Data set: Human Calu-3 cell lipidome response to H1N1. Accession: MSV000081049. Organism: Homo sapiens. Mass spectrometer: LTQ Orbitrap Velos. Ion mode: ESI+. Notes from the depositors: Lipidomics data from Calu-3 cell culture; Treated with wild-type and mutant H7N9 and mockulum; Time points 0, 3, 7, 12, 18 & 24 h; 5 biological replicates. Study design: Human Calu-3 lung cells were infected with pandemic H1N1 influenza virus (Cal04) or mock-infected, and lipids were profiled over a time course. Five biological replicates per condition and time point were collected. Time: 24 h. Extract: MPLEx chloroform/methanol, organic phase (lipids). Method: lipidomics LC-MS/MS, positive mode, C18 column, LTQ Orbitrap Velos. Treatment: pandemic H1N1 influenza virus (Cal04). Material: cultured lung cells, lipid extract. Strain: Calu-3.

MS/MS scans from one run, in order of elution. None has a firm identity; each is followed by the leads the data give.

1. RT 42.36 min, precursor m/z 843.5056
mz 93.069 | i 24
mz 95.085 | i 24
mz 107.084 | i 21
mz 120.965 | i 615
mz 121.100 | i 29
mz 184.071 | i 96
mz 195.001 | i 128 | ion C3H9NaO6P+
mz 265.249 | i 22
mz 283.017 | i 53 | ion C6H13NaO9P+
mz 337.271 | i 48 | ion C21H37O3+
mz 339.285 | i 999 | ion C21H39O3+
mz 361.267 | i 119 | ion C21H38NaO3+
mz 385.269 | i 693 | ion C25H37O3+
mz 387.286 | i 35
mz 407.251 | i 912
mz 409.267 | i 51
mz 441.233 | i 30
mz 457.226 | i 26
mz 459.243 | i 517 | ion C21H41NaO7P+
mz 487.215 | i 40
mz 505.226 | i 844 | ion C25H39NaO7P+
mz 507.243 | i 66 | ion C25H41NaO7P+
Annotation?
Likely formula C46H77O10P ([M+Na]+, ion C46H77NaO10P+). Likely class: Glycerophospholipids. Estimated probability 0.87.

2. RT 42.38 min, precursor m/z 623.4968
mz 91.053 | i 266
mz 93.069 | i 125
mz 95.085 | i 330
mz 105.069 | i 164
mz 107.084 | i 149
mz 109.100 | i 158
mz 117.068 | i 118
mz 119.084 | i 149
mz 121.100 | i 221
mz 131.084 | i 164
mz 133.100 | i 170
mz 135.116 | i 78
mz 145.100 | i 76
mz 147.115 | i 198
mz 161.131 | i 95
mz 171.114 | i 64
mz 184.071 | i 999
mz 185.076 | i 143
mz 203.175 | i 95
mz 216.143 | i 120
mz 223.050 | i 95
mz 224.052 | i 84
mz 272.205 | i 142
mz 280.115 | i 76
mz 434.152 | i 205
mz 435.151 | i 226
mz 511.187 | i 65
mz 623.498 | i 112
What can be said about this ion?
Fragments with one fitting formula: 161.131 C12H17+, 147.115 C11H15+, 145.100 C11H13+, 135.116 C10H15+, 133.100 C10H13+, 131.084 C10H11+, 121.100 C9H13+, 119.084 C9H11+, 117.068 C9H9+, 109.100 C8H13+, 107.084 C8H11+, 105.069 C8H9+, 95.085 C7H11+, 93.069 C7H9+, 91.053 C7H7+. Often a marker: 91.053 (benzyl or tropylium); isomers are possible. Ranked ion formulas (unconfirmed): C41H67O4+ (score 0.49, explains 70%).

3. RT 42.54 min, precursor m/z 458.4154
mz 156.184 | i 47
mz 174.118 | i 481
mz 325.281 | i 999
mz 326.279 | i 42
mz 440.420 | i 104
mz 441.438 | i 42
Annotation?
Composition C27H56NO4+; not identified further. This scan alone may not settle the call. Much of the strong signal is not assigned to this ion.

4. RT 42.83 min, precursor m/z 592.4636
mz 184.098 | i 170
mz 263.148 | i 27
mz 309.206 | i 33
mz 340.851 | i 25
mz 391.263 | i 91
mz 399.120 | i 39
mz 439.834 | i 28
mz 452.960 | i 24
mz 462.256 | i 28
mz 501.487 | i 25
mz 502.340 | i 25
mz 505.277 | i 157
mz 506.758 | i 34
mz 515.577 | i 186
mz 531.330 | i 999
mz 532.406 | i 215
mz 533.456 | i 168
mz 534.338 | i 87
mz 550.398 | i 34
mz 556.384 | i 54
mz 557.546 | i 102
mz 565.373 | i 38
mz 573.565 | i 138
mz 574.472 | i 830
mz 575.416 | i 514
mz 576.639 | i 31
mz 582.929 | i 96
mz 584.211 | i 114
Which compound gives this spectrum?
Composition C32H67NO6P+; not identified further. This scan alone may not settle the call. Much of the strong signal is not assigned to this ion.

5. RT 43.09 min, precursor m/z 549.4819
mz 93.069 | i 125 | ion C7H9+
mz 95.085 | i 999 | ion C7H11+
mz 96.088 | i 187
mz 97.100 | i 436 | ion C7H13+
mz 107.084 | i 105 | ion C8H11+
mz 109.100 | i 683 | ion C8H13+
mz 110.103 | i 150
mz 111.116 | i 226 | ion C8H15+
mz 121.100 | i 424 | ion C9H13+
mz 122.103 | i 150
mz 123.116 | i 444 | ion C9H15+
mz 124.119 | i 110
mz 135.115 | i 420 | ion C10H15+
mz 136.118 | i 125
mz 137.131 | i 253 | ion C10H17+
mz 149.131 | i 185 | ion C11H17+
mz 211.203 | i 101 | ion C14H27O+
mz 219.207 | i 107 | ion C16H27+
mz 220.212 | i 93
mz 237.219 | i 270 | ion C16H29O+
mz 238.222 | i 166
mz 239.234 | i 171 | ion C16H31O+
mz 376.390 | i 103
mz 377.393 | i 97
mz 378.396 | i 383
mz 396.406 | i 171
mz 532.394 | i 94
mz 549.481 | i 510 | ion C35H65O4+ (precursor)
Best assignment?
Likely formula C35H66O5 ([M+H-H2O]+, ion C35H65O4+). Likely class: Glycerolipids. Estimated probability 0.89.

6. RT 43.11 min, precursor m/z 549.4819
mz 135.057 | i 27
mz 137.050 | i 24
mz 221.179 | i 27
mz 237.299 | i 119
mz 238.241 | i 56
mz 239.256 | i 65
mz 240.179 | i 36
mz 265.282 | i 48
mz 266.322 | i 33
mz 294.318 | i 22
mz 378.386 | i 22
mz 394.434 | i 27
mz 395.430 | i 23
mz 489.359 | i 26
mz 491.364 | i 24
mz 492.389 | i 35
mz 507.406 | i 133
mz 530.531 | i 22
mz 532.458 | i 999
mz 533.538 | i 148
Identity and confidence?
Composition C35H65O4+; not identified further. This scan alone may not settle the call.

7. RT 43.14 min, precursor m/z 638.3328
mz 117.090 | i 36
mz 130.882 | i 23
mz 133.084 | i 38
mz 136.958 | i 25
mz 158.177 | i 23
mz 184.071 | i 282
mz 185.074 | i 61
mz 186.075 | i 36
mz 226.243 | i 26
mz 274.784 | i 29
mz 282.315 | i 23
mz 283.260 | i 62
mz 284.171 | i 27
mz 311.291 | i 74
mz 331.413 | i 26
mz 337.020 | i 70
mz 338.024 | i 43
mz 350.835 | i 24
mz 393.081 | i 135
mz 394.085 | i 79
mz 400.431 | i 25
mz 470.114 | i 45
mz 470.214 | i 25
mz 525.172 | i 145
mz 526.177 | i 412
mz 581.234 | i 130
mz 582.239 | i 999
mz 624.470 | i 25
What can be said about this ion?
Tentative composition C33H54NO7P2+. This ion alone may not settle the call. Much of the strong signal is not assigned to this ion.

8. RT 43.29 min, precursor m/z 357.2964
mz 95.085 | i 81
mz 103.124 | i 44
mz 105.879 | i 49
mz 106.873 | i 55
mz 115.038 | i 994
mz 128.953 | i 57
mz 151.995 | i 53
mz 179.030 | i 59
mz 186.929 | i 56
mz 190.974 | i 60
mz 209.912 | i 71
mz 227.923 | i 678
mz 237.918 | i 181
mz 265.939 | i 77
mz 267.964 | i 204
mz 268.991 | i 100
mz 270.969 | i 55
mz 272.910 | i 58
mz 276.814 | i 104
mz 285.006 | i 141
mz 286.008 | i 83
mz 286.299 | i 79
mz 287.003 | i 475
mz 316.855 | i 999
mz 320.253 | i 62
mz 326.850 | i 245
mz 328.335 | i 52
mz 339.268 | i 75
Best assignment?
Tentative composition C21H41O4+.

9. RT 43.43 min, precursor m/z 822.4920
mz 164.005 | i 228 | ion C4H3N3NaO3+
mz 184.071 | i 125 | ion C10H11NNaO+
mz 219.172 | i 380 | ion C15H23O+
mz 220.175 | i 163
mz 241.153 | i 83 | ion C15H22NaO+
mz 242.156 | i 43
mz 245.148 | i 85 | ion C14H22NaO2+
mz 270.179 | i 64 | ion C16H25NNaO+
mz 282.143 | i 95 | ion C16H21NNaO2+
mz 325.149 | i 180 | ion C17H22N2NaO3+
mz 326.152 | i 89
mz 368.154 | i 633 | ion C18H23N3NaO4+
mz 369.157 | i 390
mz 370.169 | i 73 | ion C18H25N3NaO4+
mz 371.172 | i 54
mz 382.169 | i 126 | ion C19H25N3NaO4+
mz 383.173 | i 102
mz 386.164 | i 401 | ion C18H25N3NaO5+
mz 387.168 | i 258 | ion C27H24NaO+
mz 586.317 | i 407 | ion C33H45N3NaO5+
mz 587.321 | i 999
mz 589.335 | i 57 | ion C37H46N2NaO3+
mz 601.340 | i 59
mz 602.344 | i 141
mz 604.328 | i 187 | ion C33H47N3NaO6+
mz 605.331 | i 401
mz 766.427 | i 105
mz 767.435 | i 251
Annotation?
Likely formula C48H69N3O7 ([M+Na]+, ion C48H69N3NaO7+). This scan alone may not settle the call. Estimated probability 0.77.
Structure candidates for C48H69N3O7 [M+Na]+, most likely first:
CC(C)(C)c1cc(Cn2c(=O)n(Cc3cc(C(C)(C)C)c(O)c(C(C)(C)C)c3)c(=O)n(Cc3cc(C(C)(C)C)c(O)c(C(C)(C)CO)c3)c2=O)cc(C(C)(C)C)c1O (in silico), p=0.05
CC(C)(C)c1cc(Cn2c(=O)n(Cc3cc(C(C)(C)C)c(O)c(C(C)(C)C)c3)c(=O)n(C(O)c3cc(C(C)(C)C)c(O)c(C(C)(C)C)c3)c2=O)cc(C(C)(C)C)c1O (in silico), p=0.03
CC(C)(C)c1cc(Cn2c(=O)n(Cc3cc(C(C)(C)C)c(O)c(C(C)(C)C)c3)c(=O)n(Cc3cc(C(C)(C)C)c(O)c(C(C)(C)C)c3O)c2=O)cc(C(C)(C)C)c1O (in silico), p=0.03
not listed, p=0.89

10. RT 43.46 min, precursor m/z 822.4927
mz 152.005 | i 7
mz 164.005 | i 66 | ion C4H3N3NaO3+
mz 184.071 | i 28 | ion C10H11NNaO+
mz 219.172 | i 137 | ion C15H23O+
mz 241.154 | i 28 | ion C15H22NaO+
mz 245.149 | i 27 | ion C14H22NaO2+
mz 257.148 | i 9
mz 270.180 | i 23 | ion C16H25NNaO+
mz 282.143 | i 30 | ion C16H21NNaO2+
mz 325.149 | i 64 | ion C17H22N2NaO3+
mz 327.164 | i 13
mz 330.103 | i 14 | ion C14H17N3NaO5+
mz 368.154 | i 246 | ion C18H23N3NaO4+
mz 370.170 | i 30 | ion C18H25N3NaO4+
mz 382.169 | i 53 | ion C19H25N3NaO4+
mz 386.164 | i 153 | ion C18H25N3NaO5+
mz 548.266 | i 14 | ion C29H39N3NaO6+
mz 586.318 | i 336 | ion C33H45N3NaO5+
mz 588.333 | i 18 | ion C33H47N3NaO5+
mz 601.341 | i 47 | ion C34H48N3NaO5+•
mz 604.329 | i 139 | ion C33H47N3NaO6+
mz 765.424 | i 28
mz 766.432 | i 61 | ion C44H61N3NaO7+
mz 822.494 | i 999 | ion C48H69N3NaO7+ (precursor)
Best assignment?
Likely formula C48H69N3O7 ([M+Na]+, ion C48H69N3NaO7+). Estimated probability 0.89.
Structure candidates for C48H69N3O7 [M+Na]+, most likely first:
CC(C)(C)c1cc(Cn2c(=O)n(Cc3cc(C(C)(C)C)c(O)c(C(C)(C)C)c3)c(=O)n(Cc3cc(C(C)(C)C)c(O)c(C(C)(C)CO)c3)c2=O)cc(C(C)(C)C)c1O (in silico), p=0.07
CC(C)(C)c1cc(Cn2c(=O)n(Cc3cc(C(C)(C)C)c(O)c(C(C)(C)C)c3)c(=O)n(C(O)c3cc(C(C)(C)C)c(O)c(C(C)(C)C)c3)c2=O)cc(C(C)(C)C)c1O (in silico), p=0.04
CC(C)(C)c1cc(Cn2c(=O)n(Cc3cc(C(C)(C)C)c(O)c(C(C)(C)C)c3)c(=O)n(Cc3cc(C(C)(C)C)c(O)c(C(C)(C)C)c3O)c2=O)cc(C(C)(C)C)c1O (in silico), p=0.04
not listed, p=0.85

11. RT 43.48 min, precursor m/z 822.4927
mz 270.113 | i 35
mz 325.127 | i 72 | ion C20H18N2NaO+
mz 368.112 | i 264
mz 370.142 | i 25
mz 382.125 | i 103 | ion C21H20NO6+
mz 386.145 | i 171
mz 548.384 | i 35
mz 586.303 | i 999
mz 588.354 | i 60 | ion C30H51N3NaO7+
mz 601.323 | i 25
mz 604.320 | i 468 | ion C36H46NO7+
mz 763.438 | i 21
mz 765.454 | i 52
mz 766.456 | i 332 | ion C46H65NNaO7+
Annotation?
Likely formula C48H69N3O7 ([M+Na]+, ion C48H69N3NaO7+). This scan alone may not settle the call. Estimated probability 0.82.
Structure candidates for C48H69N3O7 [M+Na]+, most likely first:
CC(C)(C)c1cc(Cn2c(=O)n(Cc3cc(C(C)(C)C)c(O)c(C(C)(C)C)c3)c(=O)n(Cc3cc(C(C)(C)C)c(O)c(C(C)(C)CO)c3)c2=O)cc(C(C)(C)C)c1O (in silico), p=0.05
CC(C)(C)c1cc(Cn2c(=O)n(Cc3cc(C(C)(C)C)c(O)c(C(C)(C)C)c3)c(=O)n(C(O)c3cc(C(C)(C)C)c(O)c(C(C)(C)C)c3)c2=O)cc(C(C)(C)C)c1O (in silico), p=0.03
CC(C)(C)c1cc(Cn2c(=O)n(Cc3cc(C(C)(C)C)c(O)c(C(C)(C)C)c3)c(=O)n(Cc3cc(C(C)(C)C)c(O)c(C(C)(C)C)c3O)c2=O)cc(C(C)(C)C)c1O (in silico), p=0.03
not listed, p=0.89

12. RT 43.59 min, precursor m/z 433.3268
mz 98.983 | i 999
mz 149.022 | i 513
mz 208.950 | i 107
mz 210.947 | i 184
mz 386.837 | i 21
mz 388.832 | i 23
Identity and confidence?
Tentative composition C27H45O4+. Much of the strong signal is not assigned to this ion.

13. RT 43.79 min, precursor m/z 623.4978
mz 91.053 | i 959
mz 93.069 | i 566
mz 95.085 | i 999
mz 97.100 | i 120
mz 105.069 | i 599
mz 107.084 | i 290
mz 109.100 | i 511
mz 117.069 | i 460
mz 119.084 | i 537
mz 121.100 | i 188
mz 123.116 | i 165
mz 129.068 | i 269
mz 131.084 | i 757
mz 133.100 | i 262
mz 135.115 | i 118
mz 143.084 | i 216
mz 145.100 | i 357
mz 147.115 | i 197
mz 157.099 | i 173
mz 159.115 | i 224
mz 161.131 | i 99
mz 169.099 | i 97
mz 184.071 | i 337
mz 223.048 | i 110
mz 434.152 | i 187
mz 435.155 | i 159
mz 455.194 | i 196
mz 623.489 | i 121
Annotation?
Ranked ion formulas (unconfirmed): C41H67O4+ (score 0.83, explains 93%). If C41H67O4+: main product ions: 169.099 C13H13+, 161.131 C12H17+, 159.115 C12H15+, 157.099 C12H13+, 147.115 C11H15+, 145.100 C11H13+, 143.084 C11H11+, 135.115 C10H15+, 133.100 C10H13+, 131.084 C10H11+, 129.068 C10H9+, 123.116 C9H15+, 121.100 C9H13+, 119.084 C9H11+, 117.069 C9H9+, 109.100 C8H13+, 107.084 C8H11+, 105.069 C8H9+, 97.100 C7H13+, 95.085 C7H11+, 93.069 C7H9+, 91.053 C7H7+. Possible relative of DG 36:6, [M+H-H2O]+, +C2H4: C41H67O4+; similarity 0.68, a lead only.

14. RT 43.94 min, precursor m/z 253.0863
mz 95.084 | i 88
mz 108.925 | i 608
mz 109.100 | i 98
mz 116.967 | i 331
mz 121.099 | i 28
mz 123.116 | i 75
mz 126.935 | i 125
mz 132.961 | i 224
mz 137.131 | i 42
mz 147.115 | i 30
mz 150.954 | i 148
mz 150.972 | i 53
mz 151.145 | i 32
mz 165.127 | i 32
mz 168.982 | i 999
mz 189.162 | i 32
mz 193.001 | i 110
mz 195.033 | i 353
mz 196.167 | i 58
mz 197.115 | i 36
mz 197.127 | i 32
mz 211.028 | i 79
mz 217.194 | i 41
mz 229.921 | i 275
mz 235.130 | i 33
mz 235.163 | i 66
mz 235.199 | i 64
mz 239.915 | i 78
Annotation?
Fragments with one fitting formula: 109.100 C8H13+, 95.084 C7H11+.

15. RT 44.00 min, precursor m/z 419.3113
mz 117.068 | i 35
mz 149.021 | i 999 | ion C8H5O3+
mz 153.052 | i 49 | ion C8H9O3+
mz 154.203 | i 24
mz 183.031 | i 21
mz 230.837 | i 22
mz 243.838 | i 25
mz 265.251 | i 42 | ion C18H33O+
mz 269.947 | i 23
mz 270.130 | i 23
mz 275.277 | i 29
mz 277.349 | i 21
mz 320.285 | i 32
mz 352.154 | i 25
What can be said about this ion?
Likely formula C26H42O4 ([M+H]+, ion C26H43O4+). Likely class: Benzene and substituted derivatives. Estimated probability 0.81.
Structure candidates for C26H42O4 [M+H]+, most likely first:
Diisononyl phthalate, CC(C)CCCCCCOC(=O)c1ccccc1C(=O)OCCCCCCC(C)C, p=0.08
Octyl decyl phthalate, CCCCCCCCCCOC(=O)c1ccccc1C(=O)OCCCCCCCC, p=0.05
2-O-(5-methylhexyl) 1-O-undecyl benzene-1,2-dicarboxylate, CCCCCCCCCCCOC(=O)c1ccccc1C(=O)OCCCCC(C)C, p=0.03
not listed, p=0.84

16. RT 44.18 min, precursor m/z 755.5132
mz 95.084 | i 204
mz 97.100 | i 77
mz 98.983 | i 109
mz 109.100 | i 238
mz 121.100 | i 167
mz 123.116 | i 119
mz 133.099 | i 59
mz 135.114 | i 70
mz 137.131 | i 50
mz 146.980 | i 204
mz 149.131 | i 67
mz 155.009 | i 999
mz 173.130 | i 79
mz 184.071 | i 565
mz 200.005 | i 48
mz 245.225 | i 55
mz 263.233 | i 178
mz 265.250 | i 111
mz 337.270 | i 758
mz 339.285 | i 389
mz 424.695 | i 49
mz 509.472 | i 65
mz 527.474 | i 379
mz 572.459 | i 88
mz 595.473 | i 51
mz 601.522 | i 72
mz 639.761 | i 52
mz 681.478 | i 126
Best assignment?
Fragments with one fitting formula: 173.130 C13H17+, 149.131 C11H17+, 137.131 C10H17+, 133.099 C10H13+, 123.116 C9H15+, 121.100 C9H13+, 109.100 C8H13+, 97.100 C7H13+, 95.084 C7H11+.

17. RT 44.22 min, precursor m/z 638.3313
mz 184.071 | i 999 | ion C5H15NO4P+
mz 185.075 | i 304
mz 186.075 | i 155
mz 526.176 | i 45
mz 582.239 | i 125
Annotation?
Tentative composition C33H54NO7P2+. This ion alone may not settle the call. Estimated probability 0.76.

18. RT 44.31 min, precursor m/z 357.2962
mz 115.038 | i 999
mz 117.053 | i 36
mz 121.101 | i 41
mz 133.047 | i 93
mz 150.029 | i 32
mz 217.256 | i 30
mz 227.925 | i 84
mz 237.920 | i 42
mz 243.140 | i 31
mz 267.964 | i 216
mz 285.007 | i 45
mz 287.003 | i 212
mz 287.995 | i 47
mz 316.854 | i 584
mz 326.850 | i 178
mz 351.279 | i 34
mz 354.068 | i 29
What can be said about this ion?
Tentative composition C21H41O4+.

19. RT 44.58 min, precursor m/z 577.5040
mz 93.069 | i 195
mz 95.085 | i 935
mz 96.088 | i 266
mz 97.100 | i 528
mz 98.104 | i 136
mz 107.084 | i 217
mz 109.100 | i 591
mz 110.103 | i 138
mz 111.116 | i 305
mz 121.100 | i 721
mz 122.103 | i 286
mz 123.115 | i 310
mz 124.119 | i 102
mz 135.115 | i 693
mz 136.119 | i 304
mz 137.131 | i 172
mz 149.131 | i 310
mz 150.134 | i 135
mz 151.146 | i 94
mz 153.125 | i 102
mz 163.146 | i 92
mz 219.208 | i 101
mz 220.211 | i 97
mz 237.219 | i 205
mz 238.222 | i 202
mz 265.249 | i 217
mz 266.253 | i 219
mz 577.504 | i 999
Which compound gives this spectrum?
Fragments with one fitting formula: 163.146 C12H19+, 151.146 C11H19+, 149.131 C11H17+, 137.131 C10H17+, 135.115 C10H15+, 123.115 C9H15+, 121.100 C9H13+, 111.116 C8H15+, 109.100 C8H13+, 107.084 C8H11+, 97.100 C7H13+, 95.085 C7H11+, 93.069 C7H9+. Ranked ion formulas (unconfirmed): C39H65N2O+ (score 0.18, explains 71%).
